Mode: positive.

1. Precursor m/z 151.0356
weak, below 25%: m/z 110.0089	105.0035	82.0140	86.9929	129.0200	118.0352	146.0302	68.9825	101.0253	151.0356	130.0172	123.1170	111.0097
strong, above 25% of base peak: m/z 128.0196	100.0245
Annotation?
Likely magnesium adduct ion: MgC5H7N2O2+. Retention time: 3.1 min.

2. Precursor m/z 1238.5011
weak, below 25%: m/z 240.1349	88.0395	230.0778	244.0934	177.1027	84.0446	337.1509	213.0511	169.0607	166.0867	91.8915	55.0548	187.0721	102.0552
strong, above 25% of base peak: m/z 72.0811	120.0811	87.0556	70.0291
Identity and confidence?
Small ions: 169.0607 C7H9N2O3+, 166.0867 C9H12NO2+, 120.0811 C8H10N+, 102.0552 C4H8NO2+, 88.0395 C3H6NO2+, 87.0556 C3H7N2O+, 84.0446 C4H6NO+, 72.0811 C4H10N+, 70.0291 C3H4NO+, 55.0548 C4H7+. Often a marker: 120.0811 (phenylalanine immonium); isomers are possible. Retention time: 3.2 min.

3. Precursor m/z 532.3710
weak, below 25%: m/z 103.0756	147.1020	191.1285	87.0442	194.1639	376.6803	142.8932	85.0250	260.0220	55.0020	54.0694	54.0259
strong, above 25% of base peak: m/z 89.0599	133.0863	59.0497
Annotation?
Ion C24H54NO11+, likely [M+NH4]+ of C24H50O11; structure open. Likely class: Organooxygen compounds. Retention time: 3.2 min.
Ranked candidates for C24H50O11 [M+NH4]+: COCCOCCOCCOCCOCCOCCOCCOCCOCCOCCOC(C)C: 0.17; other: 0.83
Peak formulas, by exact mass: 59.0497 C3H7O+; 87.0442 C4H7O2+; 89.0599 C4H9O2+; 103.0756 C5H11O2+; 133.0863 C6H13O3+; 147.1020 C7H15O3+; 191.1285 C9H19O4+

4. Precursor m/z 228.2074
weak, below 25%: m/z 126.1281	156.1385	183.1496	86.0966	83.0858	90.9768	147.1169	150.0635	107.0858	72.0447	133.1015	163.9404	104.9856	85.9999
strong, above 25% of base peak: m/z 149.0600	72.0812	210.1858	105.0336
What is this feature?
Tentative composition C12H26N3O+. A better scan would help confirm this. Retention time: 3.2 min.
Peak formulas, by exact mass: 72.0447 C3H6NO+; 72.0812 C4H10N+; 83.0858 C6H11+; 86.0966 C5H12N+; 105.0336 C7H5O+; 107.0858 C8H11+; 126.1281 C8H16N+; 156.1385 C9H18NO+; 183.1496 C10H19N2O+

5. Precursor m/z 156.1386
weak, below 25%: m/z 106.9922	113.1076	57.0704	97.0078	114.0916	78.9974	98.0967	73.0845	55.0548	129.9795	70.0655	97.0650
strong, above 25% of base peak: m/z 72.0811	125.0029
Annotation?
Ion C9H18NO+, likely [M+H]+ of C9H17NO; structure open. Retention time: 3.2 min.
Peak formulas, by exact mass: 57.0704 C4H9+; 72.0811 C4H10N+; 98.0967 C6H12N+; 114.0916 C6H12NO+

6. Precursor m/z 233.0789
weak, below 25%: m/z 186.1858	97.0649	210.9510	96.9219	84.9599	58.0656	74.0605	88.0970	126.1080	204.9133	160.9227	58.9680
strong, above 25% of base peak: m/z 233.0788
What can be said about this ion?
Composition C11H14NaO4+; not identified further. A better scan would help confirm this. Retention time: 3.2 min.

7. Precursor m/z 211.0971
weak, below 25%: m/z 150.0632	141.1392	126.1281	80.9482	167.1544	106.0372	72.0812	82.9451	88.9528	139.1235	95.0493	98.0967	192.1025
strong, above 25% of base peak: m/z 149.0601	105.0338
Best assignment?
Likely 2-(2-Hydroxyethoxy)ethyl benzoate, O=C(OCCOCCO)c1ccccc1 (C11H14O4, [M+H]+). Likely class: Benzene and substituted derivatives. A better scan would help confirm this. Retention time: 3.2 min.
Ranked candidates for C11H14O4 [M+H]+: 2-(2-Hydroxyethoxy)ethyl benzoate, O=C(OCCOCCO)c1ccccc1: 0.77; other: 0.23
Peak formulas, by exact mass: 105.0338 C7H5O+ benzoyl; 149.0601 C9H9O2+

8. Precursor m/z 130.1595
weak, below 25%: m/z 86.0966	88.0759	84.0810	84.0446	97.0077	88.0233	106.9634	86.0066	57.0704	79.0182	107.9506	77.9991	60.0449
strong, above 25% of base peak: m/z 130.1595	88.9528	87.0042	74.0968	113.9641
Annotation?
Composition C8H20N+; not identified further. A better scan would help confirm this. Much of the strong signal is not assigned to this ion. Retention time: 3.2 min.

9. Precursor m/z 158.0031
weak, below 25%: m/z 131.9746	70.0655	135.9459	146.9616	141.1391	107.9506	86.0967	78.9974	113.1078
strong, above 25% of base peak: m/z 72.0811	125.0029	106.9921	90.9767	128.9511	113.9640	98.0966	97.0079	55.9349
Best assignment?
No annotation. Retention time: 3.3 min.

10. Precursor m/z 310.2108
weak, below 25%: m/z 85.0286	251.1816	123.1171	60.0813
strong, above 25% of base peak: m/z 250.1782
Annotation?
Small ions: 123.1171 C9H15+, 85.0286 C4H5O2+. Often a marker: 85.0286 (the acylcarnitine marker); isomers are possible. Retention time: 3.3 min.

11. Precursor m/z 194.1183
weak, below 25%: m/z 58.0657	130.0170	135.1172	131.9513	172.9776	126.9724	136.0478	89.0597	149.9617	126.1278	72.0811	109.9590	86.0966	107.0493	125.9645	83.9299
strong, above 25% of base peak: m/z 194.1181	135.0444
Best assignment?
Tentative composition C11H16NO2+. Retention time: 3.3 min.
Ranked candidates: (3-carboxyphenyl)methyl-trimethylazanium, C[N+](C)(C)Cc1cccc(C(=O)O)c1 as [M]+: 0.34; (4-carboxyphenyl)methyl-trimethylazanium, C[N+](C)(C)Cc1ccc(C(=O)O)cc1 as [M]+: 0.12; 1,3-Benzodioxolylbutanamine, CCC(N)Cc1ccc2c(c1)OCO2 as [M+H]+: 0.05; other: 0.49
Peak formulas, by exact mass: 58.0657 C3H8N+; 72.0811 C4H10N+; 86.0966 C5H12N+; 107.0493 C7H7O+; 135.0444 C8H7O2+; 135.1172 C10H15+; 194.1181 C11H16NO2+ (precursor)

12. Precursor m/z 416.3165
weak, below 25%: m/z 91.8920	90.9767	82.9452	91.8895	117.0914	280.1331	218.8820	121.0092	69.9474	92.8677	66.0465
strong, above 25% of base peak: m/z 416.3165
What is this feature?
Tentative composition C26H42NO3+. A better scan would help confirm this. Retention time: 3.3 min.

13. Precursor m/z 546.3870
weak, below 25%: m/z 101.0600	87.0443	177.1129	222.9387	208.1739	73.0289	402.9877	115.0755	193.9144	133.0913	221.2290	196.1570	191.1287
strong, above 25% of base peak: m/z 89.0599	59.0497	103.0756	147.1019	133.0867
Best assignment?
Tentative composition C25H56NO11+. Likely class: Organooxygen compounds. Retention time: 3.3 min.
Ranked candidates for C25H52O11 [M+NH4]+: CCCCOCCOCCOCCOCCOCCOCCOCCOCCOCCOCCOC: 0.24; other: 0.76
Peak formulas, by exact mass: 59.0497 C3H7O+; 73.0289 C3H5O2+; 87.0443 C4H7O2+; 89.0599 C4H9O2+; 101.0600 C5H9O2+; 103.0756 C5H11O2+; 115.0755 C6H11O2+; 133.0867 C6H13O3+; 147.1019 C7H15O3+; 177.1129 C8H17O4+; 191.1287 C9H19O4+

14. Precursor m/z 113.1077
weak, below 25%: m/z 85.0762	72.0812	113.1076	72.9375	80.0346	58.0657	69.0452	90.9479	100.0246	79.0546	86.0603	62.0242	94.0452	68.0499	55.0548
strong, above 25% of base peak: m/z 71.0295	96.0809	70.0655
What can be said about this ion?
Ion C6H13N2+, likely [M+H]+ of C6H12N2; structure open. Retention time: 3.3 min.
Peak formulas, by exact mass: 58.0657 C3H8N+; 69.0452 C3H5N2+; 70.0655 C4H8N+; 72.0812 C4H10N+; 85.0762 C4H9N2+; 96.0809 C6H10N+; 113.1076 C6H13N2+ (precursor)

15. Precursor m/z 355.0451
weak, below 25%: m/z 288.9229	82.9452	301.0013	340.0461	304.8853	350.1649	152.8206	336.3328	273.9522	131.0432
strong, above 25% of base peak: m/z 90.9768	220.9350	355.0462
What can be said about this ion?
Likely inorganic or metal-containing ion. Retention time: 3.4 min.

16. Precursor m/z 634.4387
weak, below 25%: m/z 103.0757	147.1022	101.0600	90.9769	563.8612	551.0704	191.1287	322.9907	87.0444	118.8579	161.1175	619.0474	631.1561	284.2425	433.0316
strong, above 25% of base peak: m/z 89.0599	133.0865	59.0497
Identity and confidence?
Ion C29H64NO13+, likely [M+NH4]+ of C29H60O13; structure open. Likely class: Organooxygen compounds. Retention time: 3.4 min.
Ranked candidates for C29H60O13 [M+NH4]+: CCCCOCCOCCOCCOCCOCCOCCOCCOCCOCCOCCOCCOCCOC: 0.13; other: 0.87
Peak formulas, by exact mass: 59.0497 C3H7O+; 87.0444 C4H7O2+; 89.0599 C4H9O2+; 101.0600 C5H9O2+; 103.0757 C5H11O2+; 133.0865 C6H13O3+; 147.1022 C7H15O3+; 161.1175 C8H17O3+; 191.1287 C9H19O4+

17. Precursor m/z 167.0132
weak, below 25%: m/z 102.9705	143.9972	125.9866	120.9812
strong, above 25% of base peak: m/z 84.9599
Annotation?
Likely inorganic or metal-containing ion. Retention time: 3.4 min.

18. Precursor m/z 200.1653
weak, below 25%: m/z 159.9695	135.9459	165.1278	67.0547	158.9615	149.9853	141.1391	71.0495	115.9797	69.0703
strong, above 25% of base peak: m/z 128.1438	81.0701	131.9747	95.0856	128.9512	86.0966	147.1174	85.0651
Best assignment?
Composition C11H22NO2+; not identified further. A better scan would help confirm this. Retention time: 3.5 min.
Peak formulas, by exact mass: 67.0547 C5H7+; 69.0703 C5H9+; 71.0495 C4H7O+; 81.0701 C6H9+; 85.0651 C5H9O+; 95.0856 C7H11+; 147.1174 C11H15+; 165.1278 C11H17O+

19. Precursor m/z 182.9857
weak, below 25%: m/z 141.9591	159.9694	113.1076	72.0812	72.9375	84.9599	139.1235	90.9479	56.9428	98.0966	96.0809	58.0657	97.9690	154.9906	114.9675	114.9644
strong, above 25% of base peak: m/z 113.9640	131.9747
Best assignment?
Likely inorganic or metal-containing ion. Retention time: 3.5 min.

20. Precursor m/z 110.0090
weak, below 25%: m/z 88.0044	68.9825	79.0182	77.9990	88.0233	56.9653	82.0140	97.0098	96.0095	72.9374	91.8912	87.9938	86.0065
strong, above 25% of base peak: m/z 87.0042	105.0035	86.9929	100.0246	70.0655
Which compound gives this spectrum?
Likely magnesium adduct ion: MgC3H4NO2+. Retention time: 3.5 min.

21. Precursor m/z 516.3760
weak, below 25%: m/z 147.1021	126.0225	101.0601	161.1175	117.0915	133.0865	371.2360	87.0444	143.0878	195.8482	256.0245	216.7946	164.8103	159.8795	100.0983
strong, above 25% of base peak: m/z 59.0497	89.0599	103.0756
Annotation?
Small ions: 161.1175 C8H17O3+, 147.1021 C7H15O3+, 133.0865 C6H13O3+, 117.0915 C6H13O2+, 103.0756 C5H11O2+, 101.0601 C5H9O2+, 89.0599 C4H9O2+, 87.0444 C4H7O2+, 59.0497 C3H7O+. Often a marker: 89.0599 (polyethylene glycol unit); isomers are possible. Retention time: 3.5 min.

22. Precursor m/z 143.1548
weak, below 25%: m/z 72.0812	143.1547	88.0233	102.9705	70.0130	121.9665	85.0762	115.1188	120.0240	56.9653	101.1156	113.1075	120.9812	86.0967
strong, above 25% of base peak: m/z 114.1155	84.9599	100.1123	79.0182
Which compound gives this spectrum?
Ion C8H19N2+, likely [M+H]+ of C8H18N2; structure open. Retention time: 3.5 min.
Peak formulas, by exact mass: 72.0812 C4H10N+; 85.0762 C4H9N2+; 100.1123 C6H14N+; 143.1547 C8H19N2+ (precursor)

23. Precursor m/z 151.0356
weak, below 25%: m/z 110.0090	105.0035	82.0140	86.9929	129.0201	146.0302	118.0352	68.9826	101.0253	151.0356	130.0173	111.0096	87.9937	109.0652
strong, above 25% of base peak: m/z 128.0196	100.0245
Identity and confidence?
Likely magnesium adduct ion: MgC5H7N2O2+. Retention time: 3.6 min.

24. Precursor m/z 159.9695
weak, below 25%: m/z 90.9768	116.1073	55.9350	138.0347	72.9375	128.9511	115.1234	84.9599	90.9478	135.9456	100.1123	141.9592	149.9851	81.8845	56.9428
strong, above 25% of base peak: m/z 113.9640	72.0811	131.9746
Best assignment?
Likely inorganic or metal-containing ion. Retention time: 3.6 min.

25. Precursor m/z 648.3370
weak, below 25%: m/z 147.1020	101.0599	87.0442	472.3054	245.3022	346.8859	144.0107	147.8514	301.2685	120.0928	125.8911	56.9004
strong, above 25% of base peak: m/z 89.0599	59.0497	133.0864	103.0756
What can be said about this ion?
Ion C32H51NNaO11+, likely [M+Na]+ of C32H51NO11; structure open. Likely class: Steroids and steroid derivatives. This ion alone may not settle the call. Retention time: 3.6 min.
Peak formulas, by exact mass: 59.0497 C3H7O+; 87.0442 C4H7O2+; 89.0599 C4H9O2+; 101.0599 C5H9O2+; 103.0756 C5H11O2+; 133.0864 C6H13O3+; 147.1020 C7H15O3+; 472.3054 C26H43NNaO5+

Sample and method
Organism: Homo sapiens
Acquired on: Q Exactive
Sample: material: serum
Dataset: U19 T1000 Serum Untargeted Metabolomics
